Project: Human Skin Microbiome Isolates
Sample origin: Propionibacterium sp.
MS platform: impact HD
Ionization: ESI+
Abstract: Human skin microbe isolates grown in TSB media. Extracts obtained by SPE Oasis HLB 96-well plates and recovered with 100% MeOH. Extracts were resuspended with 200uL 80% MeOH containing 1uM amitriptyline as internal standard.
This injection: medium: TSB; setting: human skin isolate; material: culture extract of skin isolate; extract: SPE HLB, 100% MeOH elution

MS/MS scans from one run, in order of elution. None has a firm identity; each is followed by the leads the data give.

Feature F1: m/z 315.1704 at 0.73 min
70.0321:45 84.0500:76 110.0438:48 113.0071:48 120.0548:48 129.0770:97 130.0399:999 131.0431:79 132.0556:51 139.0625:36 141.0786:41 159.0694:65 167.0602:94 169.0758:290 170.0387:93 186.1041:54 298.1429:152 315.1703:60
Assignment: Mass differences fit NH3 to 298.1429. No confident formula. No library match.

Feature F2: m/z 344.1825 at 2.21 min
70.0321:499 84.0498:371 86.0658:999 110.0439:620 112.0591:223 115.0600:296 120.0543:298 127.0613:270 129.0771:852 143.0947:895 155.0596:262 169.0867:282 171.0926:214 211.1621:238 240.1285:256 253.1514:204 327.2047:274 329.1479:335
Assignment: No confident formula. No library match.

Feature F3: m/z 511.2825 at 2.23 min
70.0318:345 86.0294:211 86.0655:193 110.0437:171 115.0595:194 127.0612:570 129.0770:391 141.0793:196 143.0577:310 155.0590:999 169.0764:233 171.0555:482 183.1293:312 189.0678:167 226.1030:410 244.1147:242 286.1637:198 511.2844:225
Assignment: Small ions: 169.0764 C11H9N2+. No confident formula. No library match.

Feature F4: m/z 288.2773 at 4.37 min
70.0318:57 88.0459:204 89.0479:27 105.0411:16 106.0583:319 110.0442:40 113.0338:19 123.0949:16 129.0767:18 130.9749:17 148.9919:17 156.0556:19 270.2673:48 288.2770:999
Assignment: Mass differences fit H2O to 270.2673. No confident formula. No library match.

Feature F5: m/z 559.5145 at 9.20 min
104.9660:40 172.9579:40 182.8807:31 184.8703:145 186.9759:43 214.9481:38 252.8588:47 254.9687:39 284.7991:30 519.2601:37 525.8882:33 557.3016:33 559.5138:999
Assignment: Likely inorganic or metal-containing ion.
